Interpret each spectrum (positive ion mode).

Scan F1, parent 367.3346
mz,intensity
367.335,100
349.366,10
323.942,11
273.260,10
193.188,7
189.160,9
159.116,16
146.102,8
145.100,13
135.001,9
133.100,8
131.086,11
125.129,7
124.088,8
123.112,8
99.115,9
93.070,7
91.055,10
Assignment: Tentative composition C27H43+. A better scan would help confirm this. Retention time: 8.3 min.

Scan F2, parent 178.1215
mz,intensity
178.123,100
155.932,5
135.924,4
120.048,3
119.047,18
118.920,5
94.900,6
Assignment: Tentative composition C11H16NO+. A better scan would help confirm this. Retention time: 8.3 min.

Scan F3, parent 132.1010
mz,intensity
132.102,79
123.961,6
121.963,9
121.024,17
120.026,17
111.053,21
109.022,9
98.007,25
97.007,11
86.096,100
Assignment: C6H14NO2+; most likely C6H13NO2 as [M+H]+. No structure assigned. Class: Carboxylic acids and derivatives. (p = 0.70). Retention time: 8.3 min.
Fragment ions: 86.096 C5H12N+ (loss of CH2O2); 132.102 precursor
Structure candidates for C6H13NO2 [M+H]+, most likely first: Leucine, CC(C)CC(N)C(=O)O, p=33%; Isoleucine, CCC(C)C(N)C(=O)O, p=4%; none of these, p=63%

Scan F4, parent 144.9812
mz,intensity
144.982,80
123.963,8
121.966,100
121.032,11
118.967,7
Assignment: C2H7ClO3P+; most likely C2H6ClO3P as [M+H]+. No structure assigned. Some main peaks are unassigned, so the spectrum may be mixed. Retention time: 8.4 min.

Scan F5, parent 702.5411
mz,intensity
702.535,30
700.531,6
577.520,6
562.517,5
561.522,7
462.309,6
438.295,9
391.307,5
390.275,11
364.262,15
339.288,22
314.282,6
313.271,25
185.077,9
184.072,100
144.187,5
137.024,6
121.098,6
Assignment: Tentative composition C39H77NO7P+. (p = 0.74). Retention time: 8.6 min.
Fragment ions: 184.072 C5H15NO4P+; 313.271 C19H37O3+; 314.282 C22H36N+; 339.288 C21H39O3+; 364.262 C25H34NO+; 390.275 C20H41NO4P+; 438.295 C21H45NO6P+; 561.522 C37H69O3+ (loss of C2H8NO4P); 562.517 C36H68NO3+ (loss of C3H9O4P)

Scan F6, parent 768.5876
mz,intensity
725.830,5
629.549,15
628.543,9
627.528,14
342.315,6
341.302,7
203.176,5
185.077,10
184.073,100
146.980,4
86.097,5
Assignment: C44H83NO7P+; most likely C44H82NO7P as [M+H]+. No structure assigned. (p = 0.89). Retention time: 8.7 min.
Fragment ions: 184.073 C5H15NO4P+; 341.302 C21H41O3+; 342.315 C24H40N+; 627.528 C41H71O4+ (loss of C3H12NO3P); 628.543 C37H75NO4P+ (loss of C7H8O3); 629.549 C41H73O4+ (loss of C3H10NO3P)

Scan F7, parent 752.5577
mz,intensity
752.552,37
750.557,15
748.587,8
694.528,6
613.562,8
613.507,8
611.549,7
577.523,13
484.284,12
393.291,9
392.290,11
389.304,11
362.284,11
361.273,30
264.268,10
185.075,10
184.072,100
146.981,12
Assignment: Tentative composition C43H79NO7P+. Retention time: 8.8 min.
Fragment ions: 184.072 C5H15NO4P+; 264.268 C18H34N+; 361.273 C23H37O3+; 362.284 C26H36N+; 389.304 C25H41O3+; 611.549 C38H76O3P+ (loss of C5H3NO4); 752.552 precursor

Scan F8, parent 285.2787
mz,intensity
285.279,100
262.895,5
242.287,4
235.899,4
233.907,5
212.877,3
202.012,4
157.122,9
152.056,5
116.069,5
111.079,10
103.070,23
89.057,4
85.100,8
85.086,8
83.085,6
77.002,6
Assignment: C18H37O2+; most likely C18H36O2 as [M+H]+. No structure assigned. Retention time: 9.0 min.

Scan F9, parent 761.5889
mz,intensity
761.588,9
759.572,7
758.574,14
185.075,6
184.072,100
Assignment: Likely the lipid PC 34:1 (C42H82NO8P, [M+H]+). The selected precursor is its M+1 isotope peak. (p = 0.78). Retention time: 9.0 min.

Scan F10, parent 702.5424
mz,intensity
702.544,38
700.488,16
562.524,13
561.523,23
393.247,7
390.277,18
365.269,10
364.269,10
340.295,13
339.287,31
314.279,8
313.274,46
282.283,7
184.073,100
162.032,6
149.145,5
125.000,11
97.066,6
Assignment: Tentative composition C39H77NO7P+. Class: Glycerophospholipids. (p = 0.75). Retention time: 9.2 min.
Fragment ions: 125.000 C2H6O4P+; 184.073 C5H15NO4P+; 339.287 C21H39O3+; 390.277 C20H41NO4P+; 561.523 C37H69O3+ (loss of C2H8NO4P); 702.544 precursor

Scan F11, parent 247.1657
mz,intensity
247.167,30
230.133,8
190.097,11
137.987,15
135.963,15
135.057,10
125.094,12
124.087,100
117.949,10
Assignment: Tentative composition C12H19N6+. A better scan would help confirm this. (p = 0.71). Retention time: 9.2 min.
Fragment ions: 124.087 C6H10N3+ (loss of C6H9N3); 247.167 precursor

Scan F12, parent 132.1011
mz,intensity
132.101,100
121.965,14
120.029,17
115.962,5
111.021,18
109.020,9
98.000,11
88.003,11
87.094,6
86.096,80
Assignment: C6H14NO2+; most likely C6H13NO2 as [M+H]+. No structure assigned. A better scan would help confirm this. (p = 0.87). Retention time: 9.4 min.
Fragment ions: 86.096 C5H12N+ (loss of CH2O2); 132.101 precursor
Structure candidates for C6H13NO2 [M+H]+, most likely first: Isoleucine, CCC(C)C(N)C(=O)O, p=24%; Leucine, CC(C)CC(N)C(=O)O, p=4%; none of these, p=72%

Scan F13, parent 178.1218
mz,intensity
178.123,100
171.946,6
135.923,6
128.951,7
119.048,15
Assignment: Tentative composition C11H16NO+. Retention time: 9.4 min.

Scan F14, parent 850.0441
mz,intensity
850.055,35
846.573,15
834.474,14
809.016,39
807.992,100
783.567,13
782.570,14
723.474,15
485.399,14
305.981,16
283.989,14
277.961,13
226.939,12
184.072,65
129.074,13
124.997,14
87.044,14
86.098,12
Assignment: Mass differences fit C3H6 to 807.992. Small ions: 87.044 C4H7O2+. Retention time: 9.5 min.

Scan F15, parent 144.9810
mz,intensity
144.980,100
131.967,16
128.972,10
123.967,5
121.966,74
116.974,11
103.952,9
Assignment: Reads as inorganic or metal-containing ion. (p = 0.80). Retention time: 9.5 min.

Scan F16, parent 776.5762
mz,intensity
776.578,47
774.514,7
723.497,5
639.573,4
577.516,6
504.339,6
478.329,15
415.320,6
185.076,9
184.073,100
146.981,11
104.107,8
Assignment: C42H83NO9P+; most likely C42H82NO9P as [M+H]+. No structure assigned. (p = 0.72). Retention time: 9.6 min.
Fragment ions: 104.107 C5H14NO+; 184.073 C5H15NO4P+; 415.320 C27H43O3+; 478.329 C24H49NO6P+; 577.516 C37H69O4+ (loss of C5H14NO5P); 776.578 precursor

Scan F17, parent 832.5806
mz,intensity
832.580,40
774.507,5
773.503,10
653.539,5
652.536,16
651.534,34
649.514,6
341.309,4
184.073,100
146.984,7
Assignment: C48H83NO8P+; most likely C48H82NO8P as [M+H]+. No structure assigned. (p = 0.83). Retention time: 9.7 min.
Fragment ions: 146.984 C4H4O4P+; 184.073 C5H15NO4P+; 773.503 C45H74O8P+ (loss of C3H9N); 774.507 C44H73NO8P+ (loss of C4H10); 832.580 precursor

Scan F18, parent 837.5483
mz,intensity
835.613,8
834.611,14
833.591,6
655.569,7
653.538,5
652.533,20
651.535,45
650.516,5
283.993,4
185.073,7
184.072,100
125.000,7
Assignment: Likely the lipid PS 40:6 (C46H78NO10P, [M+H]+). The selected precursor is its M+1 isotope peak. (p = 0.84). Retention time: 9.7 min.

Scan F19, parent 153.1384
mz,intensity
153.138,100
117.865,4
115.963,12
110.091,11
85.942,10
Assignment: Tentative composition C9H17N2+. Retention time: 9.7 min.

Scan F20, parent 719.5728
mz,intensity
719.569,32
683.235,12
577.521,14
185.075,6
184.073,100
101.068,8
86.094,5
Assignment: C39H80N2O7P+; most likely C39H79N2O7P as [M+H]+. No structure assigned. (p = 0.85). Retention time: 9.8 min.
Fragment ions: 184.073 C5H15NO4P+; 719.569 precursor

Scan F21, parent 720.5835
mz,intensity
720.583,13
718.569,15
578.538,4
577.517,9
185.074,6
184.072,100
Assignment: Likely the lipid PC O-32:0 (C40H82NO7P, [M+H]+). (p = 0.86). Retention time: 9.9 min.
Fragment ions: 184.072 C5H15NO4P+; 577.517 C37H69O4+ (loss of C3H14NO3P); 720.583 precursor

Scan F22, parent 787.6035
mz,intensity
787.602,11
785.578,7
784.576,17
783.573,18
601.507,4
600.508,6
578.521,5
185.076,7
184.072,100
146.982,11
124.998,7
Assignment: The ion is C44H85NO8P+. The selected precursor is its M+1 isotope peak. (p = 0.97). Retention time: 10.0 min.

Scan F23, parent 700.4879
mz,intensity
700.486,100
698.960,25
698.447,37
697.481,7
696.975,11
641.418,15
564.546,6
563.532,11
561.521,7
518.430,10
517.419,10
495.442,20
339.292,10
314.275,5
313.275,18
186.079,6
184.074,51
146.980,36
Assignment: A weak lead: PC 30:3, C38H71NO8P, [M]+. (p = 0.64). Retention time: 10.1 min.
Fragment ions: 184.074 C12H10NO+; 313.275 C22H35N+•; 339.292 C24H37N+•; 495.442 C34H57NO+•; 517.419 C33H57O4+ (loss of C5H14NO4P); 561.521 C37H69O3+ (loss of CH2NO5P); 641.418 C35H62O8P+ (loss of C3H9N); 700.486 precursor

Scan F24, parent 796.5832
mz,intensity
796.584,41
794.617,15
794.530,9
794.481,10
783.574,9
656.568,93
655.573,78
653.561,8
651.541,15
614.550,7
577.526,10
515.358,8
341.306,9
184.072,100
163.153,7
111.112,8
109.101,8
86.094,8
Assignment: Tentative composition C45H83NO8P+. Class: Glycerophospholipids. (p = 0.89). Retention time: 10.2 min.
Fragment ions: 109.101 C8H13+; 184.072 C5H15NO4P+; 577.526 C34H74O4P+; 614.550 C40H72NO3+ (loss of C5H11O5P); 653.561 C40H78O4P+ (loss of C5H5NO4); 655.573 C40H80O4P+ (loss of C5H3NO4); 656.568 C39H79NO4P+ (loss of C6H4O4); 796.584 precursor

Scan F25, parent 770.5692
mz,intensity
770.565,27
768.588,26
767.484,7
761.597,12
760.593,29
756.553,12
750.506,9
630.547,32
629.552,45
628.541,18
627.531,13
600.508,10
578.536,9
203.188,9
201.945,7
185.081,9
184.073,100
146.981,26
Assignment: Tentative composition C43H81NO8P+. (p = 0.82). Retention time: 10.2 min.
Fragment ions: 184.073 C5H15NO4P+; 185.081 C9H13O4+; 627.531 C41H71O4+ (loss of C2H10NO4P); 628.541 C37H75NO4P+ (loss of C6H6O4); 756.553 C42H79NO8P+ (loss of CH2); 770.565 precursor

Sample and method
Species: Mus musculus
Mass spectrometer: Bruker impact HD (Q-TOF)
Time: embryonic day 15.5
Project: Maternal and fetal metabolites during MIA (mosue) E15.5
